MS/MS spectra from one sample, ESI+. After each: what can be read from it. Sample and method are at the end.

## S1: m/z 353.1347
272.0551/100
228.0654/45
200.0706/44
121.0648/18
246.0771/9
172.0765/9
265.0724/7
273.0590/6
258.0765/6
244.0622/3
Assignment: Tentative composition C16H21N2O7+. A better scan would help confirm this. Estimated probability 0.51. Retention time: 2.0 min.
Structure candidates for C16H20N2O7 [M+H]+, most likely first: Cc1cc2nc(C(=O)O)c(=O)n(CC(O)C(O)C(O)CO)c2cc1C (31%); none of these (69%)
Peak formulas, by exact mass: 121.0648 = C8H9O+; 172.0765 = C11H10NO+ loss of C5H11NO6; 200.0706 = C12H10NO2+ loss of C4H11NO5; 228.0654 = C13H10NO3+ loss of C3H11NO4; 246.0771 = C13H12NO4+ loss of C3H9NO3; 258.0765 = C14H12NO4+ loss of C2H9NO3; 272.0551 = C14H10NO5+ loss of C2H11NO2

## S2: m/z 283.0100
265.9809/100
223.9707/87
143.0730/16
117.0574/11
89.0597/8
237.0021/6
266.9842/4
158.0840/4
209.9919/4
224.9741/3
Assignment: Tentative composition C11H12BrN2O2+. Estimated probability 0.80. Retention time: 2.0 min.
Peak formulas, by exact mass: 117.0574 = C8H7N+•; 143.0730 = C10H9N+•; 223.9707 = C9H7BrNO+ loss of C2H5NO; 237.0021 = C10H10BrN2+ loss of CH2O2; 265.9809 = C11H9BrNO2+ loss of NH3

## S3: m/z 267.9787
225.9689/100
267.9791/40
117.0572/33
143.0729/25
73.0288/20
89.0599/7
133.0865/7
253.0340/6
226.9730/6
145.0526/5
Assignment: Losses from the precursor: C2H2O to 225.9689. Retention time: 2.0 min.

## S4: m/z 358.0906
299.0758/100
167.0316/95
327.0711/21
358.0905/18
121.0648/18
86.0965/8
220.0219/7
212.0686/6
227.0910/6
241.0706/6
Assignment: Low-mass fragments fit 121.0648 C8H9O+, 86.0965 C5H12N+. Retention time: 2.0 min.

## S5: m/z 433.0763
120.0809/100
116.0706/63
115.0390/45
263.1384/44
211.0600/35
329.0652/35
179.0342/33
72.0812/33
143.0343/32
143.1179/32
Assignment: Low-mass fragments fit 143.1179 C7H15N2O+, 120.0809 C8H10N+, 116.0706 C5H10NO2+, 115.0390 C5H7O3+, 72.0812 C4H10N+. Tentative formulas, best first: C12H23N2O11P2+ (94% of fragment height); C17H19N2NaO8P+ (100% of fragment height). Retention time: 2.0 min.

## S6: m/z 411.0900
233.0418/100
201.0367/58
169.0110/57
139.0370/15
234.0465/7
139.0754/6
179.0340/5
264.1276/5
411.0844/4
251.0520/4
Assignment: Tentative formulas, best first: C17H16N4NaO7+ (73% of fragment height). Retention time: 2.1 min.

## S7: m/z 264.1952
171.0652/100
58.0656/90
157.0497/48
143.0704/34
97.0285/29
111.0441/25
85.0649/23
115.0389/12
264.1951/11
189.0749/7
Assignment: Likely formula C16H25NO2 ([M+H]+, ion C16H26NO2+). Some main peaks are unassigned, so the spectrum may be mixed. Retention time: 2.1 min.

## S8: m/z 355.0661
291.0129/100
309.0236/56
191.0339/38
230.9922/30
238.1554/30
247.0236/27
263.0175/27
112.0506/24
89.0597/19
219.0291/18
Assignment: Tentative formulas, best first: C15H15O10+ (79% of fragment height). Top candidate: [M+H]+ of C15H14O10. Under C15H15O10+: fragments: 309.0236 C13H9O9+, 291.0129 C13H7O8+, 263.0175 C12H7O7+, 247.0236 C12H7O6+, 219.0291 C11H7O5+, 191.0339 C10H7O4+, 89.0597 C4H9O2+. Retention time: 2.1 min.

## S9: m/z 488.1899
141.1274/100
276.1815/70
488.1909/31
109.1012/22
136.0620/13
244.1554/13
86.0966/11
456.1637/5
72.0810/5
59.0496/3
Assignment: Low-mass fragments fit 141.1274 C9H17O+, 109.1012 C8H13+, 86.0966 C5H12N+. Retention time: 2.1 min.

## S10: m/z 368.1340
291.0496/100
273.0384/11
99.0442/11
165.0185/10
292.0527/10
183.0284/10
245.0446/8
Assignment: Tentative composition C17H22NO8+. Estimated probability 0.61. Retention time: 2.2 min.
Peak formulas, by exact mass: 99.0442 = C5H7O2+; 165.0185 = C8H5O4+; 183.0284 = C8H7O5+ loss of C9H15NO3; 273.0384 = C14H9O6+ loss of C3H13NO2; 291.0496 = C14H11O7+ loss of C3H11NO

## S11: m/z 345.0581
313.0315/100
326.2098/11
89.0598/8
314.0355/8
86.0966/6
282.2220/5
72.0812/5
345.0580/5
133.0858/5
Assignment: Losses from the precursor: CH4O to 313.0315. Low-mass fragments fit 89.0598 C4H9O2+, 86.0966 C5H12N+, 72.0812 C4H10N+. Retention time: 2.2 min.

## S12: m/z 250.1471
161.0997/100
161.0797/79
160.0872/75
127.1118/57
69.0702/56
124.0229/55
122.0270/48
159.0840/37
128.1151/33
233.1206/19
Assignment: Tentative composition C11H24NO3S+. This ion alone may not settle the call. Estimated probability 0.75. Retention time: 2.2 min.
Peak formulas, by exact mass: 69.0702 = C5H9+ loss of C6H15NO3S; 122.0270 = C3H8NO2S+ loss of C8H16O; 127.1118 = C8H15O+ loss of C3H9NO2S; 159.0840 = C8H15OS+ loss of C3H9NO2; 161.0997 = C8H17OS+ loss of C3H7NO2; 233.1206 = C11H21O3S+ loss of NH3

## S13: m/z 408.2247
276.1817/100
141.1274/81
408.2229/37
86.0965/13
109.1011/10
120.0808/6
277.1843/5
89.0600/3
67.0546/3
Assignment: Low-mass fragments fit 141.1274 C9H17O+, 120.0808 C8H10N+, 109.1011 C8H13+, 86.0965 C5H12N+. Retention time: 2.2 min.

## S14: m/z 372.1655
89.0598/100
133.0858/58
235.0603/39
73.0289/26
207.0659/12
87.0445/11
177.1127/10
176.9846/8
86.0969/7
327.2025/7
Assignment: Low-mass fragments fit 89.0598 C4H9O2+, 87.0445 C4H7O2+, 86.0969 C5H12N+, 73.0289 C3H5O2+. Retention time: 2.2 min.

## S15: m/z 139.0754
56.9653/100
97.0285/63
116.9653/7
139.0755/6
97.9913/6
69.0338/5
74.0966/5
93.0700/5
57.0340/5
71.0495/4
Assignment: Ion formula C8H11O2+; adduct and structure open. Some main peaks are unassigned, so the spectrum may be mixed. Retention time: 2.2 min.

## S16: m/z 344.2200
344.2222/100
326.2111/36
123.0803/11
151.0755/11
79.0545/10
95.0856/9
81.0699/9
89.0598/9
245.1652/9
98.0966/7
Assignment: Tentative composition C21H30NO3+. A better scan would help confirm this. Estimated probability 0.59. Retention time: 2.3 min.
Peak formulas, by exact mass: 79.0545 = C6H7+; 81.0699 = C6H9+; 95.0856 = C7H11+; 98.0966 = C6H12N+; 123.0803 = C8H11O+; 151.0755 = C9H11O2+ loss of C12H19NO; 326.2111 = C21H28NO2+ loss of H2O; 344.2222 = precursor

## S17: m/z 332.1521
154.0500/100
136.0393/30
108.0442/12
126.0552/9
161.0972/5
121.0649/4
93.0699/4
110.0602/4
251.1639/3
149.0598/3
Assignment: Low-mass fragments fit 154.0500 C7H8NO3+, 126.0552 C6H8NO2+. Tentative formulas, best first: C15H26NO5S+ (83% of fragment height). Retention time: 2.3 min.

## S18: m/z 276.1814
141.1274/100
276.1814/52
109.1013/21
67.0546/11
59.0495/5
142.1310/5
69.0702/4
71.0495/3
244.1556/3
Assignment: Tentative composition C13H26NO5+. A better scan would help confirm this. Estimated probability 0.72. Retention time: 2.3 min.
Peak formulas, by exact mass: 59.0495 = C3H7O+; 67.0546 = C5H7+; 69.0702 = C5H9+; 109.1013 = C8H13+ loss of C5H13NO5; 141.1274 = C9H17O+ loss of C4H9NO4; 276.1814 = precursor

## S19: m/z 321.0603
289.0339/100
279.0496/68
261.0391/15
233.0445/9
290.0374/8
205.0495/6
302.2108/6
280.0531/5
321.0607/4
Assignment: Likely formula C15H12O8 ([M+H]+, ion C15H13O8+). Estimated probability 0.84. Retention time: 2.3 min.
Peak formulas, by exact mass: 205.0495 = C11H9O4+ loss of C4H4O4; 233.0445 = C12H9O5+ loss of C3H4O3; 261.0391 = C13H9O6+ loss of C2H4O2; 279.0496 = C13H11O7+ loss of C2H2O; 289.0339 = C14H9O7+ loss of CH4O; 321.0607 = precursor

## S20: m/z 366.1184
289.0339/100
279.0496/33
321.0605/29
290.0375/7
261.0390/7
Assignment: Losses from the precursor: C2H7N to 321.0605. Tentative formulas, best first: C17H20NO8+ (82% of fragment height); C18H24NO3S2+ (82% of fragment height). Under C17H20NO8+: assigned ions: 321.0605 C15H13O8+, 289.0339 C14H9O7+, 279.0496 C13H11O7+, 261.0390 C13H9O6+. Retention time: 2.3 min.

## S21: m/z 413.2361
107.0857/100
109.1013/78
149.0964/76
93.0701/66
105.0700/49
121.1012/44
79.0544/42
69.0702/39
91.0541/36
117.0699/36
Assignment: Tentative composition C18H37O10+. A better scan would help confirm this. Estimated probability 0.76. Retention time: 2.3 min.
Peak formulas, by exact mass: 69.0702 = C5H9+; 79.0544 = C6H7+; 91.0541 = C7H7+; 93.0701 = C7H9+; 105.0700 = C8H9+; 107.0857 = C8H11+; 109.1013 = C8H13+; 117.0699 = C9H9+; 121.1012 = C9H13+; 149.0964 = C10H13O+

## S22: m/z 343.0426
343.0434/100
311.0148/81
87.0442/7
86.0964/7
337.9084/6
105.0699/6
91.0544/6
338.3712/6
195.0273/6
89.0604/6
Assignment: Likely formula C15H12O8 ([M+Na]+, ion C15H12NaO8+). This ion alone may not settle the call. Estimated probability 0.76. Retention time: 2.3 min.
Peak formulas, by exact mass: 87.0442 = C4H7O2+; 91.0544 = C7H7+; 105.0699 = C8H9+; 195.0273 = C7H8NaO5+ loss of C8H4O3; 311.0148 = C14H8NaO7+ loss of CH4O; 343.0434 = precursor

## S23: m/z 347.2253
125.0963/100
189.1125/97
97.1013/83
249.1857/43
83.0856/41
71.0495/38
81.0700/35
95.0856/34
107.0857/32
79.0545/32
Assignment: Low-mass fragments fit 125.0963 C8H13O+, 107.0857 C8H11+, 97.1013 C7H13+, 95.0856 C7H11+, 83.0856 C6H11+, 81.0700 C6H9+, 79.0545 C6H7+, 71.0495 C4H7O+. Tentative formulas, best first: C18H35O4S+ (100% of fragment height). Retention time: 2.3 min.

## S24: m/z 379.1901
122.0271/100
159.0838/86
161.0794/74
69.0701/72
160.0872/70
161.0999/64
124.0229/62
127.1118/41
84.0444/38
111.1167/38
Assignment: Low-mass fragments fit 127.1118 C8H15O+, 111.1167 C8H15+, 84.0444 C4H6NO+, 69.0701 C5H9+. Retention time: 2.4 min.

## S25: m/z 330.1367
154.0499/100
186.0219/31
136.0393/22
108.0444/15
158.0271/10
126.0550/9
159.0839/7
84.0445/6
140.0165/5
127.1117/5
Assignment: Tentative formulas, best first: C15H24NO5S+ (93% of fragment height). Top candidate: [M+H]+ of C15H23NO5S. Under C15H24NO5S+: main product ions: 186.0219 C7H8NO3S+, 159.0839 C8H15OS+, 158.0271 C6H8NO2S+, 154.0499 C7H8NO3+, 140.0165 C6H6NOS+, 136.0393 C7H6NO2+, 127.1117 C8H15O+, 126.0550 C6H8NO2+, 108.0444 C6H6NO+, 84.0445 C4H6NO+. Retention time: 2.4 min.

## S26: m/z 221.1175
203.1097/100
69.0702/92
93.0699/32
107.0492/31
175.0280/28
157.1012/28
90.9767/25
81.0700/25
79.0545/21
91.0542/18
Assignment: Ion formula C13H17O3+; adduct and structure open. Estimated probability 1.00. Retention time: 2.4 min.
Peak formulas, by exact mass: 69.0702 = C5H9+ loss of C8H8O3; 79.0545 = C6H7+ loss of C7H10O3; 81.0700 = C6H9+ loss of C7H8O3; 91.0542 = C7H7+ loss of C6H10O3; 93.0699 = C7H9+ loss of C6H8O3; 107.0492 = C7H7O+ loss of C6H10O2; 157.1012 = C12H13+ loss of CH2O2 + H2O

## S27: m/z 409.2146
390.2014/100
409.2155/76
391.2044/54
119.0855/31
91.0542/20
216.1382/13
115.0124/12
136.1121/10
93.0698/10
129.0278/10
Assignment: Losses from the precursor: H2O to 391.2044. Low-mass fragments fit 136.1121 C9H14N+, 119.0855 C9H11+, 93.0698 C7H9+, 91.0542 C7H7+. Retention time: 2.4 min.

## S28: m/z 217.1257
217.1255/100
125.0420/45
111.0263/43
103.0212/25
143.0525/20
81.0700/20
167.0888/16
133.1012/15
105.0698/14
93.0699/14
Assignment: Tentative composition C11H21O2S+. This ion alone may not settle the call. Estimated probability 0.76. Retention time: 2.5 min.
Peak formulas, by exact mass: 81.0700 = C6H9+ loss of C5H12O2S; 93.0699 = C7H9+ loss of C4H12O2S; 103.0212 = C4H7OS+ loss of C7H14O; 105.0698 = C8H9+ loss of C3H12O2S; 111.0263 = C6H7S+ loss of C5H14O2; 133.1012 = C10H13+ loss of CH8O2S; 143.0525 = C7H11OS+ loss of C4H10O; 167.0888 = C10H15S+ loss of CH6O2; 217.1255 = precursor

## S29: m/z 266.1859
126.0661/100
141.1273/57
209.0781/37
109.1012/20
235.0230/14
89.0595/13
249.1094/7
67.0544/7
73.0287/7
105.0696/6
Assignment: Low-mass fragments fit 141.1273 C9H17O+, 126.0661 C5H8N3O+, 109.1012 C8H13+, 105.0696 C8H9+, 89.0595 C4H9O2+, 73.0287 C3H5O2+, 67.0544 C5H7+. Retention time: 2.5 min.

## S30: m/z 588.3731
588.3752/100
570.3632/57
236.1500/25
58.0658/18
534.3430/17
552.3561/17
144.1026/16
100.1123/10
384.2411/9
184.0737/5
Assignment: Likely formula C31H49N5O6 ([M+H]+, ion C31H50N5O6+). A better scan would help confirm this. Estimated probability 0.84. Retention time: 2.5 min.
Peak formulas, by exact mass: 58.0658 = C3H8N+; 100.1123 = C6H14N+; 144.1026 = C7H14NO2+; 534.3430 = C31H44N5O3+ loss of 3 H2O; 552.3561 = C31H46N5O4+ loss of 2 H2O; 570.3632 = C31H48N5O5+ loss of H2O; 588.3752 = precursor

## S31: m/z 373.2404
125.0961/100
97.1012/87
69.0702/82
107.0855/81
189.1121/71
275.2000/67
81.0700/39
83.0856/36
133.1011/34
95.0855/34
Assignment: Low-mass fragments fit 133.1011 C10H13+, 125.0961 C8H13O+, 107.0855 C8H11+, 97.1012 C7H13+, 95.0855 C7H11+, 83.0856 C6H11+, 81.0700 C6H9+, 69.0702 C5H9+. Tentative formulas, best first: C20H37O4S+ (100% of fragment height). Retention time: 2.6 min.

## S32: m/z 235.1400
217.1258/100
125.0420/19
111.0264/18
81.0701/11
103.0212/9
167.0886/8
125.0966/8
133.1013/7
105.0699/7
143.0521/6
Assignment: Low-mass fragments fit 81.0701 C6H9+. Retention time: 2.6 min.

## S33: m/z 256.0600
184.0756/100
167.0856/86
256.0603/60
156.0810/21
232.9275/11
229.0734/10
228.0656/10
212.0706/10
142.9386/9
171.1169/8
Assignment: Low-mass fragments fit 156.0810 C11H10N+. Retention time: 2.7 min.

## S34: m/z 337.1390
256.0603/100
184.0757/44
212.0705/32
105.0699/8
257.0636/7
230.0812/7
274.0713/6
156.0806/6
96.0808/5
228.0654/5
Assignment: Tentative formulas, best first: C16H21N2O6+ (92% of fragment height). Top candidate: [M+H]+ of C16H20N2O6. Under C16H21N2O6+: assigned ions: 274.0713 C14H12NO5+, 256.0603 C14H10NO4+, 230.0812 C13H12NO3+, 228.0654 C13H10NO3+, 212.0705 C13H10NO2+, 184.0757 C12H10NO+, 156.0806 C11H10N+, 105.0699 C8H9+, 96.0808 C6H10N+. Retention time: 2.7 min.

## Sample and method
Source given for the study: environmental samples
Instrument: Q Exactive
Preparation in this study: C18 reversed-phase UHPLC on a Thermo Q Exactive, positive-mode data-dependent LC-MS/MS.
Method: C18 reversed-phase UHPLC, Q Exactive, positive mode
Data set: EMP 500 Metabolomics
Tags: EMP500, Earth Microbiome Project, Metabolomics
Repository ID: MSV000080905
